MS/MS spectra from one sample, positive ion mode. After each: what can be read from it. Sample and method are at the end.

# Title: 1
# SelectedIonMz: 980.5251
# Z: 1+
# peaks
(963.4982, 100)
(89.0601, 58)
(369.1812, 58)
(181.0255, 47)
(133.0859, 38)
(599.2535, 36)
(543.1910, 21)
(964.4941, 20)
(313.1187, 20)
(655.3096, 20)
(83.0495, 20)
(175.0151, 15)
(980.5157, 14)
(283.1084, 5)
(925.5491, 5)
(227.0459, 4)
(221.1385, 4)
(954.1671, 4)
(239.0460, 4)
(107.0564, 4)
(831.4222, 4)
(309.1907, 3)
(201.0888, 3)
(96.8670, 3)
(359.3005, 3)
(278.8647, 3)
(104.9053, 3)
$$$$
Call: Small ions: 133.0859 C6H13O3+, 89.0601 C4H9O2+, 83.0495 C5H7O+. Possible markers: 133.0859 (polyethylene glycol unit), 89.0601 (polyethylene glycol unit). Retention time: 211 s.

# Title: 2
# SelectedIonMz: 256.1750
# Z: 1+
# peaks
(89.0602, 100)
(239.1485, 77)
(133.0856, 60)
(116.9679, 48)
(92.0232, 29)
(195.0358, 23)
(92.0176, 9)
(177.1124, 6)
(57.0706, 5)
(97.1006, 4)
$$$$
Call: Likely pentaethylene glycol, OCCOCCOCCOCCOCCO (C10H22O6, [M+NH4]+). Retention time: 212 s.

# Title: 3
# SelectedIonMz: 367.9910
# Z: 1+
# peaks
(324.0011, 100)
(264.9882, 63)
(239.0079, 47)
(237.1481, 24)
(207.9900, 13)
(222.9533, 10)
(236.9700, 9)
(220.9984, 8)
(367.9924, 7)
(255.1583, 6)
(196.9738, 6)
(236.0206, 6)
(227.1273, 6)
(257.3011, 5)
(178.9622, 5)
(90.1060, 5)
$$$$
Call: Reads as iron adduct ion (FeC9H14NO11+). Estimated probability 0.81. Retention time: 213 s.

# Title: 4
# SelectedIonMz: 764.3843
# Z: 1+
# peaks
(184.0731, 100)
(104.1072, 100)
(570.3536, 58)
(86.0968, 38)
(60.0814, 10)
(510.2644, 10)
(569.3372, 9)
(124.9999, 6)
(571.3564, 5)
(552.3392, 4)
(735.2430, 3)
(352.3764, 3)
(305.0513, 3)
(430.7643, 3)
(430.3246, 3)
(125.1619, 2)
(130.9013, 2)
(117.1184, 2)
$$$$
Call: Small ions: 104.1072 C5H14NO+, 86.0968 C5H12N+, 60.0814 C3H10N+. Possible markers: 104.1072 (choline). Retention time: 216 s.

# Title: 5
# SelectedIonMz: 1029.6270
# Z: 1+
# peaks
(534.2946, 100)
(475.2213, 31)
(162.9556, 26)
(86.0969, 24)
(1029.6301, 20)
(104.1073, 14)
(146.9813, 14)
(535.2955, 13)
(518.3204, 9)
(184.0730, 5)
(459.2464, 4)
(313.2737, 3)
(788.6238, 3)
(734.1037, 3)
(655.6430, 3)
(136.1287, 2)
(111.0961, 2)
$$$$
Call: Ion formula probably C48H100KN2O14P2+. Another ion of the same compound would help confirm this. Retention time: 222 s.

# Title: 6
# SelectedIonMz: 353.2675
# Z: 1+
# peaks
(121.0649, 100) = C8H9O+
(227.1273, 69)
(103.0756, 58) = C5H11O2+
(71.0862, 46) = C5H11+
(89.0602, 43)
(165.0908, 42) = C10H13O2+
(324.1503, 28)
(93.0704, 22) = C7H9+
(85.1016, 21) = C6H13+
(325.1538, 20)
(133.0857, 17)
(57.0706, 15) = C4H9+
(59.0499, 14) = C3H7O+
(87.0444, 10) = C4H7O2+
(92.0196, 9)
(281.1313, 8)
(191.0983, 7)
(91.0547, 5) = C7H7+
(147.0804, 4) = C10H11O+
(123.0242, 4)
(150.0706, 4)
(122.0680, 4)
(109.0448, 4)
(83.0608, 3)
(58.0658, 3)
(139.0759, 3)
(212.0863, 3)
(282.1347, 3)
(179.0979, 3)
(353.2701, 3) = C21H37O4+ (precursor)
(119.0491, 3)
(138.0714, 2)
(103.0541, 2)
(81.0703, 2)
(105.0706, 2)
(143.0668, 2)
$$$$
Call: Ion C21H37O4+, likely [M+H]+ of C21H36O4; structure open. Estimated probability 0.88. Retention time: 223 s.
Ranked candidates for C21H36O4 [M+H]+: 2-[2-(2-nonoxyethoxy)ethoxy]ethoxybenzene, CCCCCCCCCOCCOCCOCCOc1ccccc1 0.26; 2-[2-[2-(4-nonylphenoxy)ethoxy]ethoxy]ethanol, CCCCCCCCCc1ccc(OCCOCCOCCO)cc1 0.07; not listed 0.67

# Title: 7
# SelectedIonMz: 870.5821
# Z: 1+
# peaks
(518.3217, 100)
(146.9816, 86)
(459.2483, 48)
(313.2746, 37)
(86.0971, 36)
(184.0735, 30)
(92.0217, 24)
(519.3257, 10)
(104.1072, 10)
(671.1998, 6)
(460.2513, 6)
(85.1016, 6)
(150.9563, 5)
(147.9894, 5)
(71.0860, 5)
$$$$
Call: Small ions: 104.1072 C5H14NO+, 86.0971 C5H12N+, 85.1016 C6H13+. Retention time: 224 s.

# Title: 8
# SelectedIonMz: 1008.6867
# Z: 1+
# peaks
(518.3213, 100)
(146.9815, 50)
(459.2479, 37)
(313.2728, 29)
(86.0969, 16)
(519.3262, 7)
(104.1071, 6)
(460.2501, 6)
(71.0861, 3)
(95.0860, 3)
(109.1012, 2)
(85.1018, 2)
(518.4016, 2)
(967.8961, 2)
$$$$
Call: Small ions: 104.1071 C5H14NO+, 86.0969 C5H12N+. Possible markers: 86.0969 (leucine or isoleucine immonium). Retention time: 224 s.

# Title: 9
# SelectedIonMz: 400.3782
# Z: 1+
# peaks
(85.0289, 100) = C4H5O2+
(400.3785, 79) = C24H50NO3+ (precursor)
(338.3418, 26) = C22H44NO+ (loss of C2H6O2)
(88.0762, 15) = C4H10NO+
(60.0814, 8) = C3H10N+
(102.0914, 8) = C5H12NO+
(341.2675, 4)
(70.0656, 3)
(89.0599, 2)
(144.1012, 2)
(97.1021, 2)
(69.0704, 2)
$$$$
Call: Ion formula probably C24H50NO3+. Estimated probability 0.67. Retention time: 240 s.
Ranked candidates for C24H49NO3 [M+H]+: CCCCCCCCCCCCCCCCCOC(CC(=O)[O-])C[N+](C)(C)C (in silico) 0.17; not listed 0.83

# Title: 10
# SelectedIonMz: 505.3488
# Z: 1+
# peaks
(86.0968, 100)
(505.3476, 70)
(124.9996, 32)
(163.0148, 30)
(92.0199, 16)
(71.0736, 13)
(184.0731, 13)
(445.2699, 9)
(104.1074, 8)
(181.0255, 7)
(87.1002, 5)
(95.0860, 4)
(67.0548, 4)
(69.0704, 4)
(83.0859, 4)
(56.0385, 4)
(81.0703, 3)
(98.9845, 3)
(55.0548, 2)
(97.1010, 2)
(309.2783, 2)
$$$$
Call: Small ions: 104.1074 C5H14NO+, 86.0968 C5H12N+. Retention time: 245 s.

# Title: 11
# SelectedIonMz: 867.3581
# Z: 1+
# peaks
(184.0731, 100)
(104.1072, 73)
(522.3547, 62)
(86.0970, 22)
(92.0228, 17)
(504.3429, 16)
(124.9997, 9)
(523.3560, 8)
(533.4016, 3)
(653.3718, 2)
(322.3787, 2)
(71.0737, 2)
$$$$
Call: Small ions: 104.1072 C5H14NO+, 86.0970 C5H12N+. Possible markers: 104.1072 (choline). Retention time: 250 s.

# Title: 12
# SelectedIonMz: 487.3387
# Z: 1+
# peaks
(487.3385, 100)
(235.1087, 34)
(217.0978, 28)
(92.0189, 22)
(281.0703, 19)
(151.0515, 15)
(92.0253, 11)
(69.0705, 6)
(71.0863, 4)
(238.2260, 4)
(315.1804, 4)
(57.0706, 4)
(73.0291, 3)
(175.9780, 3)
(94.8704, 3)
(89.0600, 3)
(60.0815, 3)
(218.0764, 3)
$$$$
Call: Composition C28H48NaO5+; not identified further. Another ion of the same compound would help confirm this. Retention time: 254 s.

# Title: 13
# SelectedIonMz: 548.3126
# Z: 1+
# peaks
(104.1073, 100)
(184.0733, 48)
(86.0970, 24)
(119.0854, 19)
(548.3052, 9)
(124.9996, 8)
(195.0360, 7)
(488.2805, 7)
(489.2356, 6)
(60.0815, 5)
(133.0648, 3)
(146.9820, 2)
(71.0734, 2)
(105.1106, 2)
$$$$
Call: Small ions: 119.0854 C9H11+, 104.1073 C5H14NO+, 86.0970 C5H12N+. Possible markers: 104.1073 (choline). Retention time: 271 s.

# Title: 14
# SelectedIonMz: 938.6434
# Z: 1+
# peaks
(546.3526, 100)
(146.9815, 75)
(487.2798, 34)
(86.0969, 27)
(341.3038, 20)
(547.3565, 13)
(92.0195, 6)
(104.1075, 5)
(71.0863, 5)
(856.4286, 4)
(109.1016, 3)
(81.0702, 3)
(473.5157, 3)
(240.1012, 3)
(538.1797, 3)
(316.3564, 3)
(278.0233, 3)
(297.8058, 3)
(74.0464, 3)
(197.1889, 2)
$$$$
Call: Small ions: 104.1075 C5H14NO+, 86.0969 C5H12N+. Possible markers: 86.0969 (leucine or isoleucine immonium). Retention time: 286 s.

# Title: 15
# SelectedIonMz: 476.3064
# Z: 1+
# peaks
(89.0601, 100) = C4H9O2+
(308.2660, 56)
(459.2769, 46)
(133.0855, 44) = C6H13O3+
(307.2618, 18)
(95.0856, 18) = C7H11+
(69.0703, 17) = C5H9+
(67.0547, 16) = C5H7+
(81.0704, 11) = C6H9+
(309.2694, 8)
(109.1013, 7) = C8H13+
(415.3209, 6)
(245.8351, 6)
(177.1121, 6) = C8H17O4+
(73.0653, 5) = C4H9O+
(234.7528, 5)
(393.2374, 5)
(123.1164, 5) = C9H15+
(195.0367, 5)
(83.0859, 4) = C6H11+
(97.1020, 4) = C7H13+
(57.0704, 4) = C4H9+
(55.0550, 4)
$$$$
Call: Likely decaethylene glycol, OCCOCCOCCOCCOCCOCCOCCOCCOCCOCCO (C20H42O11, [M+NH4]+). Estimated probability 0.74. Retention time: 291 s.
Ranked candidates for C20H42O11 [M+NH4]+: decaethylene glycol, OCCOCCOCCOCCOCCOCCOCCOCCOCCOCCO 0.74; not listed 0.26

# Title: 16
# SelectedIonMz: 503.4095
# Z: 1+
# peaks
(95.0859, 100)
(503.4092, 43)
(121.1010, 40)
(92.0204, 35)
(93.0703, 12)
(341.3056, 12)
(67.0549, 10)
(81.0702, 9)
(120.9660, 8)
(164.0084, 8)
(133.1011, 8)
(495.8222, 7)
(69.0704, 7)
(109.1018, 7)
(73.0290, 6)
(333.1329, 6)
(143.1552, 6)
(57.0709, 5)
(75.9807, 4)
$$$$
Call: Small ions: 133.1011 C10H13+, 109.1018 C8H13+, 95.0859 C7H11+, 93.0703 C7H9+, 81.0702 C6H9+, 73.0290 C3H5O2+, 69.0704 C5H9+, 67.0549 C5H7+. Retention time: 296 s.

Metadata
MS platform: Q-Exactive MS
Study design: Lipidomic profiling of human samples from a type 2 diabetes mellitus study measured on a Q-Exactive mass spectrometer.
Run type: pooled QC
Study: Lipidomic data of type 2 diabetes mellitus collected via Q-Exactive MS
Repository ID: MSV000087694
